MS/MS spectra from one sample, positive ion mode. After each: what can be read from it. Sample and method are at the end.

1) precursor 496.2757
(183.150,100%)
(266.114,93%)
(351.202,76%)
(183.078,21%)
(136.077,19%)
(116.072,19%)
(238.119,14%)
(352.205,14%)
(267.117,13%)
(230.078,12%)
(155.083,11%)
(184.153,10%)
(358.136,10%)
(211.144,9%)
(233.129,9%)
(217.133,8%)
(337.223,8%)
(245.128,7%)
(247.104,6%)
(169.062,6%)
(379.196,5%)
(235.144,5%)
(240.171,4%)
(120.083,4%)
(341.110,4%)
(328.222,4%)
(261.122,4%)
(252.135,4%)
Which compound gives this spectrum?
Likely formula C23H37N5O7 ([M+H]+, ion C23H38N5O7+). Class: Polypeptides. RT = 307 s.
Peaks:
183.078 C11H9N3+•
211.144 C11H19N2O2+
217.133 C13H17N2O+
233.129 C13H17N2O2+
235.144 C13H19N2O2+
238.119 C11H16N3O3+
245.128 C14H17N2O2+
247.104 C8H15N4O5+
266.114 C12H16N3O4+
337.223 C17H29N4O3+
351.202 C17H27N4O4+
358.136 C13H20N5O7+
379.196 C18H27N4O5+
Structure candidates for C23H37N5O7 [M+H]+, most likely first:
CCC(C)C(NC(=O)C1CCCN1C(=O)CNC(=O)C1CCC(=O)N1)C(=O)NC(C(=O)O)C(C)C (in silico) 0.15
CC(C)CC(NC(=O)C1CCCN1C(=O)CNC(=O)C1CCC(=O)N1)C(=O)NC(C(=O)O)C(C)C (in silico) 0.04
something else 0.81

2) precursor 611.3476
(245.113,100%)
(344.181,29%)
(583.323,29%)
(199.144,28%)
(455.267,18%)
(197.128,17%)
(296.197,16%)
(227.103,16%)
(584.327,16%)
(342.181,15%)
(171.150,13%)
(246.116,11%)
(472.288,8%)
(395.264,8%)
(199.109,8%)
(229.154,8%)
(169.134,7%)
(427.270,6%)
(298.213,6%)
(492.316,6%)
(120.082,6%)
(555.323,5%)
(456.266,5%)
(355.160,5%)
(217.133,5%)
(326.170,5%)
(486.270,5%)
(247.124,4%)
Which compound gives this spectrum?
Small ions: 171.150 C9H19N2O+, 169.134 C9H17N2O+. Formula: undetermined. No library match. RT = 311 s

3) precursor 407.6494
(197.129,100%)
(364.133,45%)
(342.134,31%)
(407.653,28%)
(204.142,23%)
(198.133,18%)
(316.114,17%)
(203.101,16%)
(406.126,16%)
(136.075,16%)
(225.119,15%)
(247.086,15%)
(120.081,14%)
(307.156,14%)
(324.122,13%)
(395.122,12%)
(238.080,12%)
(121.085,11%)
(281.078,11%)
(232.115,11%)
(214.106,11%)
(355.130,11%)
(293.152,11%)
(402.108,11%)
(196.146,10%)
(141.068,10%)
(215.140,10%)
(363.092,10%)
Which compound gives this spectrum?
Small ions: 121.085 C5H13O3+, 120.081 C8H10N+. Formula: undetermined. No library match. RT = 347 s

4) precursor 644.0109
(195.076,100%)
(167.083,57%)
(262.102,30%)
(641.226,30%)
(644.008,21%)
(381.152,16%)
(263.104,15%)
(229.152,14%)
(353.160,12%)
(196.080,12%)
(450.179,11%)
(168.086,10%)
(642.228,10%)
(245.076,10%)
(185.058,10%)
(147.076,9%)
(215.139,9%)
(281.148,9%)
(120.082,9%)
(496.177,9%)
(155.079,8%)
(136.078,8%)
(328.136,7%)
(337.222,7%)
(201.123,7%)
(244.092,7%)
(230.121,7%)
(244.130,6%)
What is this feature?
Ion formula probably C23H19BrN9O5S2+. RT = 379 s

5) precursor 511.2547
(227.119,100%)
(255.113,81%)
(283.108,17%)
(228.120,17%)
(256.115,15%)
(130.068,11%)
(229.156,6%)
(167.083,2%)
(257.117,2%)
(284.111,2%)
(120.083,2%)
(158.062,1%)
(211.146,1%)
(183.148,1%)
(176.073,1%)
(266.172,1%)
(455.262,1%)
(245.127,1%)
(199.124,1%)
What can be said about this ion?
Likely formula C27H34N4O6 ([M+H]+, ion C27H35N4O6+). RT = 388 s

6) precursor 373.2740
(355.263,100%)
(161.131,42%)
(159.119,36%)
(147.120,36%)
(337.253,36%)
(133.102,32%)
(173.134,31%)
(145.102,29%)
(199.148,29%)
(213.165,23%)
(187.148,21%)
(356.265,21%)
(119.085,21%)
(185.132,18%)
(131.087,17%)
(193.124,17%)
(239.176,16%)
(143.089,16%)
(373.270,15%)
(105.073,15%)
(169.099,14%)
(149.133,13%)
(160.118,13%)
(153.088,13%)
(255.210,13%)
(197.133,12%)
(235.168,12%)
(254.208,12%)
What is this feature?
The ion is C24H37O3+. This scan alone may not settle the call. RT = 418 s

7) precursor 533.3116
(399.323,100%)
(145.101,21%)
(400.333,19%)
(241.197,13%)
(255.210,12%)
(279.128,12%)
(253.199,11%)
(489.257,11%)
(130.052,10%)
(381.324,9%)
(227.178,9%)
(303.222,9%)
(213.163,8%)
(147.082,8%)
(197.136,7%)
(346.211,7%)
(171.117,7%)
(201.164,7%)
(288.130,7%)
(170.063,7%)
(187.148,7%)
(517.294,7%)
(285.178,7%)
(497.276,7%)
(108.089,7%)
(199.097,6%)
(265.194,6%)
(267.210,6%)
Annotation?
The ion is C27H49O8S+. This scan alone may not settle the call. Much of the strong signal is not assigned to this ion. RT = 477 s

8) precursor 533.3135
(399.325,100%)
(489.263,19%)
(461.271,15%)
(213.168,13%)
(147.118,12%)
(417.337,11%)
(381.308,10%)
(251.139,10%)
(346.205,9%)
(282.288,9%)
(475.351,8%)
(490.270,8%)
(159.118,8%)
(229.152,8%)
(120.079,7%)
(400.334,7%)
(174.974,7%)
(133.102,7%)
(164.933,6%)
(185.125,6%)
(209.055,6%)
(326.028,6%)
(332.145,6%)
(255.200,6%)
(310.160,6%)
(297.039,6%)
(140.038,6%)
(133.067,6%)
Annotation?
Small ions: 133.102 C10H13+. Formula: undetermined. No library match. RT = 516 s

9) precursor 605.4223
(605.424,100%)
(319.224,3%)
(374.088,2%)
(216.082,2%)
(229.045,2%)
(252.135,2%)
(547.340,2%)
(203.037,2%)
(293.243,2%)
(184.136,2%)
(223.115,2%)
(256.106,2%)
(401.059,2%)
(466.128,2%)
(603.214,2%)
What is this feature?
Likely Polidocanol, CCCCCCCCCCCCOCCOCCOCCOCCOCCOCCOCCOCCOCCO or a close isomer (C30H62O10, [M+Na]+). This ion alone may not settle the call. RT = 543 s.
Peaks:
223.115 C9H19O6+
252.135 C14H20O4+•
293.243 C17H34NaO2+
547.340 C26H52NaO10+ loss of C4H10
605.424 C30H62NaO10+ (precursor)

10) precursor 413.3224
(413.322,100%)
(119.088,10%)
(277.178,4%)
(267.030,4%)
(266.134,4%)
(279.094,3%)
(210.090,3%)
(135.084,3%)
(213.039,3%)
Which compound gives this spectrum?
Ion formula probably C22H46NaO5+. This ion alone may not settle the call. RT = 595 s

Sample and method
Organism: Staphylococcus aureus
Mass spectrometer: maXis
Setting: anaerobic culture
Material: culture supernatant XAD16 extract
Medium: BHI liquid medium
Method: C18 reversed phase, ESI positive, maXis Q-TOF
Strain: JE2
Treatment: monoculture
Title: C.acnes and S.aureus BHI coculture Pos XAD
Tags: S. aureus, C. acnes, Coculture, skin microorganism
